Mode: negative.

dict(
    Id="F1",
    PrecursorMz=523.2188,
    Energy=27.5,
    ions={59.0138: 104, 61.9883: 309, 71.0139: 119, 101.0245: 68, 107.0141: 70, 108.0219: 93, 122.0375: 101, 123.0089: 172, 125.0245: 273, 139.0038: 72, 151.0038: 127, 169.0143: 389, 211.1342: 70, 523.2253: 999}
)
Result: By mass alone: 125.0245 C6H5O3-, 101.0245 C4H5O3-, 71.0139 C3H3O2-, 59.0138 C2H3O2-.

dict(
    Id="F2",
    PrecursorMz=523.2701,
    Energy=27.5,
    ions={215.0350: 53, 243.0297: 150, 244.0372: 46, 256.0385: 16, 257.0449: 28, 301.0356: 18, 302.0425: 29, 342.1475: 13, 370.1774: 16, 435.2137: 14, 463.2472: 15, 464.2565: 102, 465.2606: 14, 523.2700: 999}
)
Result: Best ion formula, uncertain: C31H39O7-.
Peak formulas, by exact mass: m/z 523.2700 C31H39O7- precursor | m/z 464.2565 C29H36O5-• | m/z 301.0356 C15H9O7- | m/z 256.0385 C14H8O5-• | m/z 244.0372 C13H8O5-• | m/z 243.0297 C13H7O5- | m/z 215.0350 C12H7O4-

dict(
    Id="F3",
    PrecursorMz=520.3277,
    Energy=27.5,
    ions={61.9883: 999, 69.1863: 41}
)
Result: Best ion formula, uncertain: C29H46NO7-.

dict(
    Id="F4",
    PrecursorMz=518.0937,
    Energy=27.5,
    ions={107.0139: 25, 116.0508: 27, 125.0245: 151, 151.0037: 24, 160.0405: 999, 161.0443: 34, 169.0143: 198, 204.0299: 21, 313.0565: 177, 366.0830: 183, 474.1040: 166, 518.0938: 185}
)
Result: Ranked ion formulas (unconfirmed): C23H20NO13- 0.90. If right, neutral C23H21NO13, [M-H]-. Under C23H20NO13-: fragments: 474.1040 C22H20NO11-, 366.0830 C16H16NO9-, 313.0565 C13H13O9-, 169.0143 C7H5O5-, 160.0405 C9H6NO2-, 125.0245 C6H5O3-. Precursor loses CO2 to 474.1040.

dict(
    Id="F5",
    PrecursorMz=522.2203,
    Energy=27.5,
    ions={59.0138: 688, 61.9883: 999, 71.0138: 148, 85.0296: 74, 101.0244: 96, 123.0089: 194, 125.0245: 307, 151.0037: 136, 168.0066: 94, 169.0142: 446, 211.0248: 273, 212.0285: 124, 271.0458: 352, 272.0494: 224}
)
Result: By mass alone: 125.0245 C6H5O3-, 101.0244 C4H5O3-, 85.0296 C4H5O2-, 71.0138 C3H3O2-, 59.0138 C2H3O2-.

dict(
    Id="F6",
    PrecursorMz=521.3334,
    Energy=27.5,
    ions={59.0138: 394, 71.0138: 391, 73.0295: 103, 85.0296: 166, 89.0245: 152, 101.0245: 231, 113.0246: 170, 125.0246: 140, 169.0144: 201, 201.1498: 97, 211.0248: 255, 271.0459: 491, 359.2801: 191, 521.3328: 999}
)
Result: Likely formula C26H50O10 ([M-H]-, ion C26H49O10-).
Peak formulas, by exact mass: m/z 521.3328 C26H49O10- precursor | m/z 359.2801 C20H39O5- | m/z 211.0248 C9H7O6- | m/z 201.1498 C11H21O3- | m/z 169.0144 C7H5O5- | m/z 125.0246 C6H5O3- | m/z 113.0246 C5H5O3- | m/z 101.0245 C4H5O3- | m/z 89.0245 C3H5O3- | m/z 85.0296 C4H5O2- | m/z 73.0295 C3H5O2- | m/z 71.0138 C3H3O2- | m/z 59.0138 C2H3O2-

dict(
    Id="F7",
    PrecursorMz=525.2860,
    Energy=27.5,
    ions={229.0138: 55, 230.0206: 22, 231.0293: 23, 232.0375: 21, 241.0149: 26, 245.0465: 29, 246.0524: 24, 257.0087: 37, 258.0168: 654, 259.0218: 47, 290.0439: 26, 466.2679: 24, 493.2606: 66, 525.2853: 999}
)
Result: Best ion formula, uncertain: C31H41O7-.
Peak formulas, by exact mass: m/z 525.2853 C31H41O7- precursor | m/z 493.2606 C30H37O6- (loss of CH4O) | m/z 245.0465 C13H9O5-

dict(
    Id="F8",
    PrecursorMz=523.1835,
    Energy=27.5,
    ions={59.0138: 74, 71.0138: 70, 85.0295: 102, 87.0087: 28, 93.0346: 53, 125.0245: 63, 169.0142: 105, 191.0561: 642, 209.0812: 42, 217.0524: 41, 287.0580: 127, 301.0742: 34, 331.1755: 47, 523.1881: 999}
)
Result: Ranked ion formulas (unconfirmed): C26H27N4O8- 0.22. By mass alone: 125.0245 C6H5O3-, 93.0346 C6H5O-, 85.0295 C4H5O2-, 71.0138 C3H3O2-, 59.0138 C2H3O2-.

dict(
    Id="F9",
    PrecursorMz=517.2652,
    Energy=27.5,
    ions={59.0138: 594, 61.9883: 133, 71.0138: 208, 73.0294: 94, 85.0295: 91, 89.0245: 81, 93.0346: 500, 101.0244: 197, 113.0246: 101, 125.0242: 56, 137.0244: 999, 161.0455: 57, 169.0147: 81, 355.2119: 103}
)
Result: Best ion formula, uncertain: C25H41O11-.
Peak formulas, by exact mass: m/z 169.0147 C7H5O5- | m/z 161.0455 C6H9O5- | m/z 137.0244 C7H5O3- | m/z 125.0242 C6H5O3- | m/z 113.0246 C5H5O3- | m/z 101.0244 C4H5O3- | m/z 93.0346 C6H5O- | m/z 89.0245 C3H5O3- | m/z 85.0295 C4H5O2- | m/z 73.0294 C3H5O2- | m/z 71.0138 C3H3O2- | m/z 59.0138 C2H3O2-

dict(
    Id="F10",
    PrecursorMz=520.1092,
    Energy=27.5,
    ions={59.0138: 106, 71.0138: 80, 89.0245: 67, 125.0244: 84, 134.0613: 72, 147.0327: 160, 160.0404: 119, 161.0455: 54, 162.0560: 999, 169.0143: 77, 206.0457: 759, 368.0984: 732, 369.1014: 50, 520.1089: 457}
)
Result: Best ion formula, uncertain: C23H22NO13-.
Peak formulas, by exact mass: m/z 520.1089 C23H22NO13- precursor | m/z 368.0984 C16H18NO9- | m/z 206.0457 C10H8NO4- | m/z 169.0143 C7H5O5- | m/z 162.0560 C9H8NO2- | m/z 160.0404 C9H6NO2- | m/z 147.0327 C8H5NO2-• | m/z 134.0613 C8H8NO- | m/z 125.0244 C6H5O3- | m/z 89.0245 C3H5O3- | m/z 71.0138 C3H3O2- | m/z 59.0138 C2H3O2-

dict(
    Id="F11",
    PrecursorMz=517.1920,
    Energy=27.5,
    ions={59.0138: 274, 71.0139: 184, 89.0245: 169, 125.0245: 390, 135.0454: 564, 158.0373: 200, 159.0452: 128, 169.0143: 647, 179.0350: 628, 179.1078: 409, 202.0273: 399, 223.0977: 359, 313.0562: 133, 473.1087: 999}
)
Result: By mass alone: 125.0245 C6H5O3-, 89.0245 C3H5O3-, 71.0139 C3H3O2-, 59.0138 C2H3O2-. Commonly read as 89.0245 (lactate), though other structures fit.

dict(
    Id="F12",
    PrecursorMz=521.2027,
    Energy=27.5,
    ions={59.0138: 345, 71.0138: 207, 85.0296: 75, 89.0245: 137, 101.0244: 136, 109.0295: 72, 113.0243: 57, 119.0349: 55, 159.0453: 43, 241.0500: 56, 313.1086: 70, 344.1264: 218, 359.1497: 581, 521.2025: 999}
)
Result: Likely Isolariciresinol 9-O-glucoside, COc1cc(C2c3cc(O)c(OC)cc3CC(COC3OC(CO)C(O)C(O)C3O)C2CO)ccc1O or a close isomer (C26H34O11, [M-H]-). Class: Lignan glycosides.
Candidates for C26H34O11 [M-H]-, with the chance of each: Isolariciresinol 9-O-glucoside, COc1cc(C2c3cc(O)c(OC)cc3CC(COC3OC(CO)C(O)C(O)C3O)C2CO)ccc1O 0.09 | Isolariciresinol 9'-O-glucoside, COc1cc(C2c3cc(O)c(OC)cc3CC(CO)C2COC2OC(CO)C(O)C(O)C2O)ccc1O 0.06 | other 0.85
Peak formulas, by exact mass: m/z 521.2025 C26H33O11- precursor | m/z 359.1497 C20H23O6- | m/z 344.1264 C19H20O6-• | m/z 313.1086 C18H17O5- | m/z 159.0453 C10H7O2- | m/z 119.0349 C4H7O4- | m/z 113.0243 C5H5O3- | m/z 109.0295 C6H5O2- | m/z 101.0244 C4H5O3- | m/z 89.0245 C3H5O3- | m/z 85.0296 C4H5O2- | m/z 71.0138 C3H3O2- | m/z 59.0138 C2H3O2-

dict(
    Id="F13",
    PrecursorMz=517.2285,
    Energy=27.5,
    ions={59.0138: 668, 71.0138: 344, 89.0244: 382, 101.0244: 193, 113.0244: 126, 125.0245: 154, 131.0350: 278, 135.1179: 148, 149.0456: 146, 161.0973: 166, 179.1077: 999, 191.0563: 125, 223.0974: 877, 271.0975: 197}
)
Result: Best ion formula, uncertain: C24H37O12-.
Peak formulas, by exact mass: m/z 271.0975 C16H15O4- | m/z 223.0974 C12H15O4- | m/z 191.0563 C7H11O6- | m/z 179.1077 C11H15O2- | m/z 161.0973 C11H13O- | m/z 149.0456 C5H9O5- | m/z 135.1179 C10H15- | m/z 131.0350 C5H7O4- | m/z 125.0245 C6H5O3- | m/z 113.0244 C5H5O3- | m/z 101.0244 C4H5O3- | m/z 89.0244 C3H5O3- | m/z 71.0138 C3H3O2- | m/z 59.0138 C2H3O2-

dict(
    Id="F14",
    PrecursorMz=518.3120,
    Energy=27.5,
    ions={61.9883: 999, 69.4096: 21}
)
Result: Best ion formula, uncertain: C29H44NO7-.

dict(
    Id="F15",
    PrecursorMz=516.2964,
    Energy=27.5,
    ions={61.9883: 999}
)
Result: Best ion formula, uncertain: C29H42NO7-.

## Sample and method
Organism listed for the study: Toxicodendron succedaneum
Instrument: Q Exactive
Project: Reference metabolome of Toxicodendron succedaneum, several tissues, redundant spectra removed
